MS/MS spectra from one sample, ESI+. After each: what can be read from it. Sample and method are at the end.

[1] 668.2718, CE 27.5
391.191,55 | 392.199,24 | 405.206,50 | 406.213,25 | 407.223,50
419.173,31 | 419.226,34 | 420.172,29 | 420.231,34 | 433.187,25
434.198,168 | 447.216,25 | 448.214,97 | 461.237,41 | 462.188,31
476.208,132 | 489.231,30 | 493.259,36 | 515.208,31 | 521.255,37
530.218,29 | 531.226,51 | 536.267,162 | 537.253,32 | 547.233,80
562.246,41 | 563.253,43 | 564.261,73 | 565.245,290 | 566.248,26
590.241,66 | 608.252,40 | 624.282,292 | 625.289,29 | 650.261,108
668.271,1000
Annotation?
Mass differences fit H2O to 650.261, CO2 to 624.282, C2H4O2 to 608.252.

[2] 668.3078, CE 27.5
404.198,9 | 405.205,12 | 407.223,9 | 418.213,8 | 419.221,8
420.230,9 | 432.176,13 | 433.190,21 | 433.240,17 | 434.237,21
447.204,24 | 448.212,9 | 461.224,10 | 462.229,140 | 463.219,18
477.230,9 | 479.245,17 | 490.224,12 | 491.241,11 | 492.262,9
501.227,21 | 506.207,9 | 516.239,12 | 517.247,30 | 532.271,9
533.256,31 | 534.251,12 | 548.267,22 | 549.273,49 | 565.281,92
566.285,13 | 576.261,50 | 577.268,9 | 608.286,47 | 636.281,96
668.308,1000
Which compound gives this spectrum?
Mass differences fit CH4O to 636.281, C2H4O2 to 608.286.

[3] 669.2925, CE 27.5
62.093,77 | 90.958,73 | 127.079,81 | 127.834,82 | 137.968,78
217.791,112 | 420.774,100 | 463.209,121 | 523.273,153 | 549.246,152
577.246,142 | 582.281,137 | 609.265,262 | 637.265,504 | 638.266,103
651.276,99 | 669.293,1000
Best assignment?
Likely formula C37H40N4O8 ([M+H]+, ion C37H41N4O8+).

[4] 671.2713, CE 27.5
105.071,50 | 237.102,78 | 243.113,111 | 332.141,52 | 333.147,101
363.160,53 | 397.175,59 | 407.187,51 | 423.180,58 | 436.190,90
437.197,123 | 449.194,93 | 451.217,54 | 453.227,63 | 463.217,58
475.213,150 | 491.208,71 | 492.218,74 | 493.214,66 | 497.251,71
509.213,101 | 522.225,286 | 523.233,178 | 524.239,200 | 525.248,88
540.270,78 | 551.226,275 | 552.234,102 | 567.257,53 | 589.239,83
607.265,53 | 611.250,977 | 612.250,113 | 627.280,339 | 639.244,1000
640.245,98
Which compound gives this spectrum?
Tentative composition C36H39N4O9+. Estimated probability 0.81.
Fragment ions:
- 105.071 C8H9+
- 237.102 C15H13N2O+
- 243.113 C14H15N2O2+
- 333.147 C20H19N3O2+•
- 397.175 C22H25N2O5+
- 451.217 C33H27N2+
- 453.227 C27H33O6+
- 463.217 C34H27N2+
- 491.208 C30H27N4O3+
- 492.218 C32H30NO4+
- 493.214 C31H29N2O4+
- 522.225 C28H32N3O7+
- 524.239 C28H34N3O7+
- 551.226 C29H33N3O8+•
- 552.234 C29H34N3O8+
- 611.250 C34H35N4O7+ loss of C2H4O2
- 627.280 C35H39N4O7+ loss of CO2

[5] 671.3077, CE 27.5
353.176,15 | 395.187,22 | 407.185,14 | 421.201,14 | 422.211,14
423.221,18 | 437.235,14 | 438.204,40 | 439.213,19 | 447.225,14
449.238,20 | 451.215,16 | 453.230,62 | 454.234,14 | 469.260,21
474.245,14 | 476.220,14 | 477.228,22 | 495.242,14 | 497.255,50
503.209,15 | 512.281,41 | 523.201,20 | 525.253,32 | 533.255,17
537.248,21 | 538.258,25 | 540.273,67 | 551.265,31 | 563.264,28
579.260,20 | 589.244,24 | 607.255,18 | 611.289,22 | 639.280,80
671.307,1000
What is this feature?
Likely formula C37H42N4O8 ([M+H]+, ion C37H43N4O8+). Class: Tetrapyrroles and derivatives. Estimated probability 0.82.
Possible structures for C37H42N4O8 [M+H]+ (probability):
- CCC1c2cc3[nH]c(c(C(=O)C(=O)OC)c4nc(cc5[nH]c(cc(n2)C1C)c(C(C)=O)c5C)C(C)C4CCC(=O)OC)c(C(=O)OC)c3C, p=11%
- CCc1c(C(=O)OC)c2[nH]c1cc1nc(cc3[nH]c(cc4nc(c2CC(=O)OC)C(CCC(=O)OC)C4C)c(C)c3C=O)C(=O)C1(C)CC, p=8%
- not listed, p=81%
Fragment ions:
- 395.187 C25H23N4O+
- 407.185 C25H27O5+
- 421.201 C26H29O5+
- 423.221 C29H29NO2+•
- 437.235 C28H29N4O+
- 438.204 C24H28N3O5+
- 447.225 C22H31N4O6+
- 453.230 C28H29N4O2+
- 474.245 C33H32NO2+
- 495.242 C32H33NO4+•
- 503.209 C33H29NO4+•
- 512.281 C33H38NO4+
- 523.201 C32H29NO6+•
- 525.253 C36H33N2O2+
- 579.260 C34H35N4O5+ loss of C3H8O3
- 589.244 C35H33N4O5+ loss of C2H10O3
- 607.255 C35H35N4O6+ loss of C2H8O2
- 671.307 C37H43N4O8+ (precursor)

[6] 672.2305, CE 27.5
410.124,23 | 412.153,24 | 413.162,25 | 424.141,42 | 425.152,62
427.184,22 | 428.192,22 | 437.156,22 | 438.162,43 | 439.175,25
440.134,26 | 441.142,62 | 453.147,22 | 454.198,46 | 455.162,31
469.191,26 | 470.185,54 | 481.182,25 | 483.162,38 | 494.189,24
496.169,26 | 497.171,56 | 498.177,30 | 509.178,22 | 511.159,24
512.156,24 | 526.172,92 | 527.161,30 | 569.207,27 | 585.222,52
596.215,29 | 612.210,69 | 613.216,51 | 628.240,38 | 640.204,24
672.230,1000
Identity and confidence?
Mass differences fit CH4O to 640.204, CO2 to 628.240, C2H4O2 to 612.210, C6H10O4 to 526.172.

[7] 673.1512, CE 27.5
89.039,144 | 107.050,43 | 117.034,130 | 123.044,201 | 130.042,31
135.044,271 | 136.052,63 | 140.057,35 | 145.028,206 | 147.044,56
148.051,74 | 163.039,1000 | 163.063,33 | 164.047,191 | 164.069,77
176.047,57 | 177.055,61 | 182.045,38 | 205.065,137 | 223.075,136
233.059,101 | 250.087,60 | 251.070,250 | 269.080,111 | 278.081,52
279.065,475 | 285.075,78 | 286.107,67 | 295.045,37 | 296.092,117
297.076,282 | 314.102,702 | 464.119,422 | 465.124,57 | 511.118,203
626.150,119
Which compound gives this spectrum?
Low-mass fragments fit 123.044 C7H7O2+, 89.039 C7H5+.

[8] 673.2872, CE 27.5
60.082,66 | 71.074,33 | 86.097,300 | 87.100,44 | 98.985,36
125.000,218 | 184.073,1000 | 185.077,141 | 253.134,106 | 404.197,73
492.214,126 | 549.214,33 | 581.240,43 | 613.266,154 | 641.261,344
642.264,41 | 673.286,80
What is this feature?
Mass differences fit CH4O to 641.261, C2H4O2 to 613.266.

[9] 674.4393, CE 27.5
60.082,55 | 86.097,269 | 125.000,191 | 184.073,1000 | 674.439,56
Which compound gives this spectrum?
Tentative composition C35H65NO9P+. Class: Glycerophospholipids. Estimated probability 0.90.
Fragment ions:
- 60.082 C3H10N+
- 86.097 C5H12N+
- 125.000 C2H6O4P+
- 184.073 C5H15NO4P+
- 674.439 C35H65NO9P+ (precursor)

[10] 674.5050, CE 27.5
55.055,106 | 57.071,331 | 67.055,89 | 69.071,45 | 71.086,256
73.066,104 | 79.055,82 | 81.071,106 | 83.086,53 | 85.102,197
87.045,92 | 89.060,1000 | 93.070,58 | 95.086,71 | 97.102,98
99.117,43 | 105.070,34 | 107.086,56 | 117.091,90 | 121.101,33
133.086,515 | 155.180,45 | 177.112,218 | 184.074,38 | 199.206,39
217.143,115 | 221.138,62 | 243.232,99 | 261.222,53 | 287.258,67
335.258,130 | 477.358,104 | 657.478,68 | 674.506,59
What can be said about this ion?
Tentatively CCCCCCCCCCCOCCOCCOCCOCCOCCOCCOCCOCCOCCOCCOCCO or a related isomer (C33H68O12, [M+NH4]+). Class: Organooxygen compounds. Estimated probability 0.62.
Possible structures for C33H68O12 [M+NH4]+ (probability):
- CCCCCCCCCCCOCCOCCOCCOCCOCCOCCOCCOCCOCCOCCOCCO, p=62%
- not listed, p=38%
Fragment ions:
- 55.055 C4H7+
- 57.071 C4H9+
- 67.055 C5H7+
- 69.071 C5H9+
- 71.086 C5H11+
- 73.066 C4H9O+
- 79.055 C6H7+
- 81.071 C6H9+
- 83.086 C6H11+
- 85.102 C6H13+
- 87.045 C4H7O2+
- 89.060 C4H9O2+
- 93.070 C7H9+
- 95.086 C7H11+
- 97.102 C7H13+
- 99.117 C7H15+
- 107.086 C8H11+
- 117.091 C6H13O2+
- 133.086 C6H13O3+
- 155.180 C11H23+
- 177.112 C8H17O4+
- 217.143 C11H21O4+
- 221.138 C10H21O5+
- 243.232 C15H31O2+
- 261.222 C18H29O+
- 287.258 C17H35O3+
- 335.258 C21H35O3+
- 657.478 C33H69O12+ loss of NH3
- 674.506 C33H72NO12+ (precursor)

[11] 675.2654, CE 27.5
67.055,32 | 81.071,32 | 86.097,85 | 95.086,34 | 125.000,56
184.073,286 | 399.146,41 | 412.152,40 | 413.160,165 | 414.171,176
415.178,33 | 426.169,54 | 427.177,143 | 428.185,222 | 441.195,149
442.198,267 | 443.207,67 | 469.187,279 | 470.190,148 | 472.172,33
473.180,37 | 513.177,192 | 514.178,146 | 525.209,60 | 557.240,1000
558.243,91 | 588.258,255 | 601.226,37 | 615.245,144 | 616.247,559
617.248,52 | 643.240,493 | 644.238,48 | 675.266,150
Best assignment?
Mass differences fit CH4O to 643.240, C2H4O2 to 615.245.

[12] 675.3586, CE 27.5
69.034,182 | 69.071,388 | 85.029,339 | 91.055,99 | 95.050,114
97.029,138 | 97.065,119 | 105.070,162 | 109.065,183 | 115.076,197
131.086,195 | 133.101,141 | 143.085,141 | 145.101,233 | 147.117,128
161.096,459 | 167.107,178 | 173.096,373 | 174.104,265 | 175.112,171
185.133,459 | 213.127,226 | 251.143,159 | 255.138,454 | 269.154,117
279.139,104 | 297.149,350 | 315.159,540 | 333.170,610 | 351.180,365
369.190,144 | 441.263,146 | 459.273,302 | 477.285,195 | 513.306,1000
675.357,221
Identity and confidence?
Formula candidates: C33H55O14+ (score 0.67, explains 86%). Top candidate: [M+H]+ of C33H54O14. Under C33H55O14+: assigned ions: 513.306 C27H45O9+, 477.285 C27H41O7+, 351.180 C19H27O6+, 333.170 C19H25O5+, 315.159 C19H23O4+, 297.149 C19H21O3+, 279.139 C19H19O2+, 269.154 C18H21O2+, 255.138 C17H19O2+, 251.143 C18H19O+, 213.127 C15H17O+, 185.133 C14H17+, 175.112 C12H15O+, 173.096 C12H13O+, 167.107 C10H15O2+, 161.096 C11H13O+, 147.117 C11H15+, 145.101 C11H13+, 143.085 C11H11+, 133.101 C10H13+, 131.086 C10H11+, 115.076 C6H11O2+, 109.065 C7H9O+, 105.070 C8H9+, 97.065 C6H9O+, 97.029 C5H5O2+, 95.050 C6H7O+, 91.055 C7H7+, 85.029 C4H5O2+, 69.071 C5H9+, 69.034 C4H5O+. Mass differences fit C6H10O5 to 513.306.

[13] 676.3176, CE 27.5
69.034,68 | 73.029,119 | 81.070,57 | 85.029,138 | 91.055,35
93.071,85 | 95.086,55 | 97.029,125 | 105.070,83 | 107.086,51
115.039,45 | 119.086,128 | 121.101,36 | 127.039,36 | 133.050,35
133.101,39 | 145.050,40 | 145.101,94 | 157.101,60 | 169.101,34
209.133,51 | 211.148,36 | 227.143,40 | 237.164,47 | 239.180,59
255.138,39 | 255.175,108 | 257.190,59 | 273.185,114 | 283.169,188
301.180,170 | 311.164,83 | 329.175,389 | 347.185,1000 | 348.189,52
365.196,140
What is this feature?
Likely formula C31H46O15 ([M+NH4]+, ion C31H50NO15+). Estimated probability 0.79.
Fragment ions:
- 69.034 C4H5O+
- 73.029 C3H5O2+
- 81.070 C6H9+
- 85.029 C4H5O2+
- 93.071 C7H9+
- 95.086 C7H11+
- 97.029 C5H5O2+
- 105.070 C8H9+
- 107.086 C8H11+
- 115.039 C5H7O3+
- 119.086 C9H11+
- 145.050 C6H9O4+
- 145.101 C11H13+
- 157.101 C12H13+
- 209.133 C16H17+
- 227.143 C16H19O+
- 237.164 C18H21+
- 239.180 C18H23+
- 255.175 C18H23O+
- 257.190 C18H25O+
- 273.185 C18H25O2+
- 283.169 C19H23O2+
- 301.180 C19H25O3+
- 311.164 C20H23O3+
- 329.175 C20H25O4+
- 347.185 C20H27O5+
- 365.196 C20H29O6+

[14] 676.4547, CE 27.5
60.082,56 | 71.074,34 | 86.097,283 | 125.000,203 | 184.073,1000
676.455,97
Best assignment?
Tentative composition C35H67NO9P+.
Fragment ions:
- 60.082 C3H10N+
- 86.097 C5H12N+
- 125.000 C2H6O4P+
- 184.073 C5H15NO4P+
- 676.455 C35H67NO9P+ (precursor)

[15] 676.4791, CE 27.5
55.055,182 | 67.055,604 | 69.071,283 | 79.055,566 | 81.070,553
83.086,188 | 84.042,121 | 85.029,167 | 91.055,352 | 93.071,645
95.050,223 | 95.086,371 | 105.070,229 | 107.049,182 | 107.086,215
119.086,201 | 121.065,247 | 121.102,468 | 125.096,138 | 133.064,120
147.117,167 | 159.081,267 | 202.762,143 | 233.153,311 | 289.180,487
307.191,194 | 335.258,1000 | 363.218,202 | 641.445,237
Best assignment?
Likely formula C39H62O8 ([M+NH4]+, ion C39H66NO8+). Estimated probability 0.76.
Fragment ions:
- 55.055 C4H7+
- 67.055 C5H7+
- 69.071 C5H9+
- 79.055 C6H7+
- 81.070 C6H9+
- 83.086 C6H11+
- 85.029 C4H5O2+
- 91.055 C7H7+
- 93.071 C7H9+
- 95.050 C6H7O+
- 95.086 C7H11+
- 105.070 C8H9+
- 107.049 C7H7O+
- 107.086 C8H11+
- 119.086 C9H11+
- 121.065 C8H9O+
- 121.102 C9H13+
- 125.096 C8H13O+
- 147.117 C11H15+
- 159.081 C11H11O+
- 233.153 C15H21O2+
- 289.180 C18H25O3+
- 307.191 C18H27O4+
- 335.258 C21H35O3+
- 363.218 C21H31O5+

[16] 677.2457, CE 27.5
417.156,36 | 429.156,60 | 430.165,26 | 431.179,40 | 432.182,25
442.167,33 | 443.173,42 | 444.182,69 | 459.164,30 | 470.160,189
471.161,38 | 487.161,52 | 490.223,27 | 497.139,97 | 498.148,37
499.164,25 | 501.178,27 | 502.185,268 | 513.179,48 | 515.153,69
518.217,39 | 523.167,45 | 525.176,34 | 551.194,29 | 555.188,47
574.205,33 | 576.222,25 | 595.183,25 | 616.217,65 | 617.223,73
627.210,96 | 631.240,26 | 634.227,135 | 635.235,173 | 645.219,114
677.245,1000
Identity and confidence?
Formula candidates: C34H37N4O11+ (score 0.41, explains 95%). Mass differences fit CH4O to 645.219, C2H2O to 635.235.

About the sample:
Organism listed for the study: Sagittaria trifolia
MS platform: Q Exactive
Project: Reference metabolome of Sagittaria trifolia, several tissues, redundant spectra removed
